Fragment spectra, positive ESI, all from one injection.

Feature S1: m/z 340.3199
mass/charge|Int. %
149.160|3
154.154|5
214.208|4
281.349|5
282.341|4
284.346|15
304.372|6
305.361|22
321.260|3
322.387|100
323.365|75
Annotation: Tentative composition C21H42NO2+. Some main peaks are unassigned, so the spectrum may be mixed. Retention time: 1341 s.

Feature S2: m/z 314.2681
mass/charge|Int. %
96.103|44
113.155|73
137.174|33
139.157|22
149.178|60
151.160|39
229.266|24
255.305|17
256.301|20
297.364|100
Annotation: Tentative composition C18H36NO3+. Some main peaks are unassigned, so the spectrum may be mixed. Retention time: 1413 s.

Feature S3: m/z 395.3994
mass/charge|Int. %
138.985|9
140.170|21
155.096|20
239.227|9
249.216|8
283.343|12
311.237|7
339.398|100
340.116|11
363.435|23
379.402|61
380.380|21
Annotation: The ion is C25H51N2O+. This scan alone may not settle the call. Retention time: 1355 s.

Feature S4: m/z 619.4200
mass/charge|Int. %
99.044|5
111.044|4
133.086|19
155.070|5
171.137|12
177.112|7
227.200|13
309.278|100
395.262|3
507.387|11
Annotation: Ranked ion formulas (unconfirmed): C36H59O8+ (100% of fragment height). Retention time: 1350 s.

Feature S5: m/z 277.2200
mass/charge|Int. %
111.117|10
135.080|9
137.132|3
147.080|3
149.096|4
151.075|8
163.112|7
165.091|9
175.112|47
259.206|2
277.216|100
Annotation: Not annotated. Retention time: 1399 s.

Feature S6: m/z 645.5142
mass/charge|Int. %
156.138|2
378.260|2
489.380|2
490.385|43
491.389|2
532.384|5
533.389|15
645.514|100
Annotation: Reads as inorganic or metal-containing ion. This scan alone may not settle the call. (p = 0.76). Retention time: 1384 s.

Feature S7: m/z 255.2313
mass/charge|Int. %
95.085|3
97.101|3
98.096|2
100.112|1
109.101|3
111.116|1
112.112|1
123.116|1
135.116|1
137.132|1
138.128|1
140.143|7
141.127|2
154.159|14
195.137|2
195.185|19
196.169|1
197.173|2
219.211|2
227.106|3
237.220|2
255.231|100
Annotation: Likely formula C16H30O2 ([M+H]+, ion C16H31O2+). Retention time: 1334 s.

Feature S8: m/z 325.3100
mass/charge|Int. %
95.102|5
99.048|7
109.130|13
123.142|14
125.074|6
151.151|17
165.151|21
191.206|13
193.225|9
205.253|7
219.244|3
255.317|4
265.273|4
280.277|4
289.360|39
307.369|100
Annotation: The ion is C21H41O2+. This scan alone may not settle the call. Some main peaks are unassigned, so the spectrum may be mixed. Retention time: 1367 s.

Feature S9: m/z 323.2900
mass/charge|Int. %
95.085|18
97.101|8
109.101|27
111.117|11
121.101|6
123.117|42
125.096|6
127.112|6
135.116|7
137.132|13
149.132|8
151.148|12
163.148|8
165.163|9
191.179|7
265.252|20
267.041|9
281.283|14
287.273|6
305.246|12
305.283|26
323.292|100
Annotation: Tentative composition C21H39O2+. (p = 0.79). Retention time: 1376 s.
Assigned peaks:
- m/z 95.085 C7H11+
- m/z 97.101 C7H13+
- m/z 109.101 C8H13+
- m/z 111.117 C8H15+
- m/z 121.101 C9H13+
- m/z 123.117 C9H15+
- m/z 125.096 C8H13O+
- m/z 127.112 C8H15O+
- m/z 135.116 C10H15+
- m/z 137.132 C10H17+
- m/z 149.132 C11H17+
- m/z 151.148 C11H19+
- m/z 163.148 C12H19+
- m/z 165.163 C12H21+
- m/z 191.179 C14H23+
- m/z 265.252 C18H33O+
- m/z 281.283 C19H37O+
- m/z 287.273 C21H35+
- m/z 305.283 C21H37O+
- m/z 323.292 precursor

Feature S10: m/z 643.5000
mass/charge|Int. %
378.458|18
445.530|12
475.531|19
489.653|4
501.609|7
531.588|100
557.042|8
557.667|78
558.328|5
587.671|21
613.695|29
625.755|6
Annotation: Reads as inorganic or metal-containing ion. This scan alone may not settle the call. (p = 0.77). Retention time: 1406 s.

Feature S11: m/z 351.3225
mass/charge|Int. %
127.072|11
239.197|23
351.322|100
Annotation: Likely formula C19H38N6 ([M+H]+, ion C19H39N6+). (p = 0.80). Retention time: 1384 s.
Assigned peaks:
- m/z 239.197 C11H23N6+
- m/z 351.322 precursor
Ranked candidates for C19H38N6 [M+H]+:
- CC(C)(C)CC(C)(C)Nc1nc(N)nc(NC(C)(C)CC(C)(C)C)n1 (in silico) (18%)
- something else (82%)

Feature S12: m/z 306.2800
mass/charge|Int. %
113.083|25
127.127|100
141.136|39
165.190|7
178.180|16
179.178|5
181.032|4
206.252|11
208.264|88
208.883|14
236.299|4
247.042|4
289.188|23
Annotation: The ion is C20H36NO+. This scan alone may not settle the call. Some main peaks are unassigned, so the spectrum may be mixed. Retention time: 1328 s.

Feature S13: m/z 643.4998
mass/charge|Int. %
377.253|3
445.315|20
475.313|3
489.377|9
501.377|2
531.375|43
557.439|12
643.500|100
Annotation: Reads as inorganic or metal-containing ion. This scan alone may not settle the call. (p = 0.78). Retention time: 1342 s.

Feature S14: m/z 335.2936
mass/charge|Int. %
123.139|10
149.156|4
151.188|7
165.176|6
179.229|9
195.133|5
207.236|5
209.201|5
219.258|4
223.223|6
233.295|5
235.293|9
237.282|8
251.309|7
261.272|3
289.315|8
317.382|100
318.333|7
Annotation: The ion is C22H39O2+. This scan alone may not settle the call. Some main peaks are unassigned, so the spectrum may be mixed. Retention time: 1322 s.

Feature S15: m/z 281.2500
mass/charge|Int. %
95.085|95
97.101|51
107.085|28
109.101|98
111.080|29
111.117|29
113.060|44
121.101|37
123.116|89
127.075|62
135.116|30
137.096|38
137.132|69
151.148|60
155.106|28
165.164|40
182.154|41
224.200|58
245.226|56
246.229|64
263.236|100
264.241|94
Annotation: No annotation. Retention time: 1334 s.

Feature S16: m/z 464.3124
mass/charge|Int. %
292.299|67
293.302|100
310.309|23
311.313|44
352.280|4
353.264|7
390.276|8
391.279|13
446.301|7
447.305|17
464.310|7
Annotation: The ion is C23H47NO6P+. Retention time: 1398 s.

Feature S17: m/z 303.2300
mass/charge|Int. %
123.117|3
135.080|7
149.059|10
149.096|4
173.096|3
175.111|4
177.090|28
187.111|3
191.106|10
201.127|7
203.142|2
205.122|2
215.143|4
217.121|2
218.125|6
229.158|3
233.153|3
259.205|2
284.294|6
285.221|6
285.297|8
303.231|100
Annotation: Tentative composition C20H31O2+. (p = 0.80). Retention time: 1322 s.
Assigned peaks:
- m/z 123.117 C9H15+
- m/z 135.080 C9H11O+
- m/z 149.059 C9H9O2+
- m/z 149.096 C10H13O+
- m/z 173.096 C12H13O+
- m/z 175.111 C12H15O+
- m/z 177.090 C11H13O2+
- m/z 187.111 C13H15O+
- m/z 191.106 C12H15O2+
- m/z 201.127 C14H17O+
- m/z 203.142 C14H19O+
- m/z 205.122 C13H17O2+
- m/z 215.143 C15H19O+
- m/z 217.121 C14H17O2+
- m/z 229.158 C16H21O+
- m/z 233.153 C15H21O2+
- m/z 259.205 C18H27O+
- m/z 285.221 C20H29O+
- m/z 303.231 precursor

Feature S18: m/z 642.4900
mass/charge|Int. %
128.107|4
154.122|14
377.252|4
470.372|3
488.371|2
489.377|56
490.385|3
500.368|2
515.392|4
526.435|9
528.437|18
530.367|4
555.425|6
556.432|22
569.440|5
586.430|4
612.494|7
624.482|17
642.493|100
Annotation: Neutral losses: H2O to 624.482. Ranked ion formulas (unconfirmed): C36H68NO8+ (97% of fragment height). The first would be C36H67NO8 as [M+H]+. If C36H68NO8+: fragments: 624.482 C36H66NO7+, 586.430 C32H60NO8+, 569.440 C33H61O7+, 555.425 C32H59O7+, 530.367 C28H52NO8+, 515.392 C29H55O7+, 489.377 C27H53O7+, 377.252 C19H37O7+, 154.122 C9H16NO+, 128.107 C7H14NO+. Retention time: 1417 s.

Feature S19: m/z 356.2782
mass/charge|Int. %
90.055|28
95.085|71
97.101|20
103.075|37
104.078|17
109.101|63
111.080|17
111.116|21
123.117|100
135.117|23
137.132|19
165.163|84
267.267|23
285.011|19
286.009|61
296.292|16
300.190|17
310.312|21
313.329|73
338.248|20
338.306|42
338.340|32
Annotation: Tentative composition C20H38NO4+. This scan alone may not settle the call. (p = 0.86). Retention time: 1327 s.
Assigned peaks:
- m/z 90.055 C3H8NO2+
- m/z 95.085 C7H11+
- m/z 97.101 C7H13+
- m/z 103.075 C5H11O2+
- m/z 109.101 C8H13+
- m/z 111.080 C7H11O+
- m/z 111.116 C8H15+
- m/z 123.117 C9H15+
- m/z 135.117 C10H15+
- m/z 137.132 C10H17+
- m/z 165.163 C12H21+
- m/z 267.267 C18H35O+

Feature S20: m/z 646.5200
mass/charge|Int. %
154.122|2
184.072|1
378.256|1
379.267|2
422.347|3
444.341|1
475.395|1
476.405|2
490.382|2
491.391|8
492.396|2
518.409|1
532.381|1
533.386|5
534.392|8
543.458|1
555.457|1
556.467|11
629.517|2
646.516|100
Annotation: Reads as inorganic or metal-containing ion. This scan alone may not settle the call. (p = 0.78). Retention time: 1361 s.

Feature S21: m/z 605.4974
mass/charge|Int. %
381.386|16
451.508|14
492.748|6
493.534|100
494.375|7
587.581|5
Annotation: Reads as inorganic or metal-containing ion. (p = 0.80). Retention time: 1331 s.

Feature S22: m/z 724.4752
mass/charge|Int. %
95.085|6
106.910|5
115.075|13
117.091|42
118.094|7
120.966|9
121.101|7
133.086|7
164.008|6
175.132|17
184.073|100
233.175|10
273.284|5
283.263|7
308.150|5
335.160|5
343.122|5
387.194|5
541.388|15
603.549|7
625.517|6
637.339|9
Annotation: By mass alone: 133.086 C6H13O3+, 121.101 C9H13+, 95.085 C7H11+. Retention time: 1385 s.

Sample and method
Organism or sample type: Homo sapiens
MS platform: LTQ Orbitrap Velos
Sample metadata: material: primary human airway epithelial cells; treatment: icMERS-CoV infection; method: lipidomics LC-MS/MS positive mode, HSS T3 column, LTQ Orbitrap Velos; time: 12 h
Dataset: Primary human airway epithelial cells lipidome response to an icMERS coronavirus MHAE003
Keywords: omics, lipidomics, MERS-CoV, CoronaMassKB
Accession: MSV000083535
